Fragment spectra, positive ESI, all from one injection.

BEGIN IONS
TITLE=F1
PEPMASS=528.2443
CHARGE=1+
528.243 100 C25H38NO11+ (precursor)
366.191 99 C19H28NO6+
292.154 77 C16H22NO4+
161.060 23 C10H9O2+
335.149 11 C18H23O6+
246.148 10 C15H20NO2+
335.184 6 C19H27O5+
473.210 6
261.888 5
114.126 4
82.921 4
END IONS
C25H38NO11+; most likely C25H37NO11 as [M+H]+. No structure assigned. A better scan would help confirm this. Estimated probability 0.83. Retention time: 227 s.
Chance of each structure for C25H37NO11 [M+H]+: C=CC1C(OC2OC(CO)C(O)C(O)C2O)OC=C(C(=O)OC)C1C=CC1CCCN1CCCC(=O)O (in silico) (10%); something else (90%)

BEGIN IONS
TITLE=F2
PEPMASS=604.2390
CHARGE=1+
604.239 100 C30H38NO12+ (precursor)
424.175 75 C24H26NO6+
442.185 20 C24H28NO7+
412.175 11 C23H26NO6+
586.229 9 C30H36NO11+ (H2O lost)
321.112 7 C20H17O4+
574.230 6 C29H36NO11+ (CH2O lost)
369.136 5
140.069 4
73.874 4
72.106 3
END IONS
Tentative composition C30H38NO12+. Estimated probability 0.85. Retention time: 220 s.

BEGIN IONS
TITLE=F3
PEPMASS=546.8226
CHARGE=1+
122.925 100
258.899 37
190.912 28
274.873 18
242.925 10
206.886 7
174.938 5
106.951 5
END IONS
Reads as inorganic or metal-containing ion. Estimated probability 0.80. Retention time: 107 s.

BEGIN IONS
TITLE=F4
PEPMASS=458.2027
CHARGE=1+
458.202 100 C21H32NO10+ (precursor)
222.113 81 C12H16NO3+
296.149 36 C15H22NO5+
161.060 11 C10H9O2+
132.102 6 C6H14NO2+
167.070 5 C9H11O3+
END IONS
Tentative composition C21H32NO10+. Estimated probability 0.61. Retention time: 137 s.

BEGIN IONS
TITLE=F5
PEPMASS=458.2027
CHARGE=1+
458.202 100 C21H32NO10+ (precursor)
222.113 78 C12H16NO3+
296.149 36 C15H22NO5+
161.060 11 C10H9O2+
132.102 5 C6H14NO2+
167.070 4 C9H11O3+
END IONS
Tentative composition C21H32NO10+. Estimated probability 0.61. Retention time: 116 s.

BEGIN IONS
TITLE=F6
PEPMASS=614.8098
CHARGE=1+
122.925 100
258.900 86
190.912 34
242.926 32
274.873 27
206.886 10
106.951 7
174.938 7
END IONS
Reads as inorganic or metal-containing ion. Estimated probability 0.80. Retention time: 107 s.

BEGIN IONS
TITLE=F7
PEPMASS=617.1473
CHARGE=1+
617.148 100 C27H30NaO15+ (precursor)
599.138 60 C27H28NaO14+ (H2O lost)
497.106 25
509.107 23
527.116 22 C24H24NaO12+ (C3H6O3 lost)
581.127 16
479.096 14
563.120 6
437.084 5 C21H18NaO9+
467.091 4
437.179 4
407.072 3
377.064 3 C19H14NaO7+
521.103 3
461.084 3
END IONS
[M+Na]+ of C27H30O15, probably Vicenin 2, O=c1cc(-c2ccc(O)cc2)oc2c(C3OC(CO)C(O)C(O)C3O)c(O)c(C3OC(CO)C(O)C(O)C3O)c(O)c12. Likely class: Flavonoids. Estimated probability 0.83. Retention time: 225 s.
Chance of each structure for C27H30O15 [M+Na]+: Vicenin 2, O=c1cc(-c2ccc(O)cc2)oc2c(C3OC(CO)C(O)C(O)C3O)c(O)c(C3OC(CO)C(O)C(O)C3O)c(O)c12 (83%); O=c1c(-c2ccc(O)cc2)coc2c(C3OC(CO)C(O)C(O)C3O)c(O)c(C3OC(CO)C(O)C(O)C3O)c(O)c12 (4%); something else (13%)

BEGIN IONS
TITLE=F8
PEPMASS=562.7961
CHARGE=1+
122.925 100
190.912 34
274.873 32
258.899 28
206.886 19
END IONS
Reads as inorganic or metal-containing ion. Estimated probability 0.80. Retention time: 108 s.

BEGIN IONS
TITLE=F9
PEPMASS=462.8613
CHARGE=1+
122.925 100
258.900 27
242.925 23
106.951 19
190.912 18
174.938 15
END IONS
Reads as inorganic or metal-containing ion. Estimated probability 0.80. Retention time: 106 s.

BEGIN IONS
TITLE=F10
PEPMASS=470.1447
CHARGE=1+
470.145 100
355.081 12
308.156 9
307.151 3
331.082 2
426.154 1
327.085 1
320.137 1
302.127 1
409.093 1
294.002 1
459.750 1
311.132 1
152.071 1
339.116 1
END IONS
Formula candidates: C21H26N3NaO6P+ (score 0.15, explains 96%). Mass differences fit CO2 to 426.154. Retention time: 230 s.

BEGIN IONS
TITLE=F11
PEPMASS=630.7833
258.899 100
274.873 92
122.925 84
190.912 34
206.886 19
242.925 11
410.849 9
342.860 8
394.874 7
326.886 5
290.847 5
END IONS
Reads as inorganic or metal-containing ion. Estimated probability 0.80. Retention time: 107 s.

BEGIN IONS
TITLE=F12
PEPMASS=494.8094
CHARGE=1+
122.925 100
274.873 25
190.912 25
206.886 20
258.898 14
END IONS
Reads as inorganic or metal-containing ion. Estimated probability 0.80. Retention time: 108 s.

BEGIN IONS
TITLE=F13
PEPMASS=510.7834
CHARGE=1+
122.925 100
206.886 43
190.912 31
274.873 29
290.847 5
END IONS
Reads as inorganic or metal-containing ion. Estimated probability 0.80. Retention time: 108 s.

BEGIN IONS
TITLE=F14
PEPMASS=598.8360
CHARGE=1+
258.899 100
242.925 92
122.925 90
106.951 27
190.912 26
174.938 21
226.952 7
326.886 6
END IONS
Reads as inorganic or metal-containing ion. Estimated probability 0.80. Retention time: 107 s.

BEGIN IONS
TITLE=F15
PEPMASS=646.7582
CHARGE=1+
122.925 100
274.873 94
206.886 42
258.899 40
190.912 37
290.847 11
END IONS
Reads as inorganic or metal-containing ion. Estimated probability 0.80. Retention time: 108 s.

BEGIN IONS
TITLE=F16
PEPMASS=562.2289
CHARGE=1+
562.228 100 C28H36NO11+ (precursor)
382.165 92 C22H24NO5+
544.216 17 C28H34NO10+ (H2O lost)
400.174 15
370.166 15 C21H24NO5+
321.112 12 C20H17O4+
335.221 6 C20H31O4+
532.217 5 C27H34NO10+ (CH2O lost)
289.086 4 C19H13O3+
350.136 4
END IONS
C28H36NO11+; most likely C28H35NO11 as [M+H]+. No structure assigned. Estimated probability 0.89. Retention time: 206 s.

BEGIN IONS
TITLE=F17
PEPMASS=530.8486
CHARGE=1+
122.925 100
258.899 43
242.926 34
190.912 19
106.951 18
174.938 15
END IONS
Reads as inorganic or metal-containing ion. Estimated probability 0.80. Retention time: 107 s.

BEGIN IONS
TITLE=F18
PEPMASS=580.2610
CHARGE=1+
418.208 100 C19H32NO9+
283.154 68 C15H23O5+
136.062 26
580.267 7 C25H42NO14+ (precursor)
247.132 5 C15H19O3+
END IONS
Tentative composition C25H42NO14+. A better scan would help confirm this. Estimated probability 0.82. Retention time: 238 s.

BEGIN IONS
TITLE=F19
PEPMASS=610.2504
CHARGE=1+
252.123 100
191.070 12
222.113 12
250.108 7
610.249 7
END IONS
Formula candidates: C29H40NO13+ (score 0.71, explains 100%). The first would be C29H36O13 as [M+NH4]+. If C29H40NO13+: fragments: 252.123 C13H18NO4+, 250.108 C13H16NO4+, 222.113 C12H16NO3+, 191.070 C11H11O3+. Retention time: 116 s.

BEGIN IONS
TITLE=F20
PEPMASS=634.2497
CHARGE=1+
276.123 100 C15H18NO4+
634.249 24 C31H40NO13+ (precursor)
335.222 12 C20H31O4+
335.184 9 C19H27O5+
276.095 8
284.279 7
161.061 5 C10H9O2+
454.185 5 C25H28NO7+
214.263 5
587.593 5
END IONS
Tentative composition C31H40NO13+. Another ion of the same compound would help confirm this. Estimated probability 0.51. Retention time: 118 s.

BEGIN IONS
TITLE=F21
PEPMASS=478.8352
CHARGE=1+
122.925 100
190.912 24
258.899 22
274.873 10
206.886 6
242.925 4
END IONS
Reads as inorganic or metal-containing ion. Estimated probability 0.80. Retention time: 107 s.

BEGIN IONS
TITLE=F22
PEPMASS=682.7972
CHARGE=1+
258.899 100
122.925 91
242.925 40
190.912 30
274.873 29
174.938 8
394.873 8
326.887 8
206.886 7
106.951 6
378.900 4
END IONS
Reads as inorganic or metal-containing ion. Estimated probability 0.80. Retention time: 107 s.

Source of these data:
Species: Ratibida pinnata
Mass spectrometer: Orbitrap Fusion
Sample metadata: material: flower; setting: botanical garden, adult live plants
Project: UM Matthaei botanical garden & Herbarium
Keywords: Plant peptides
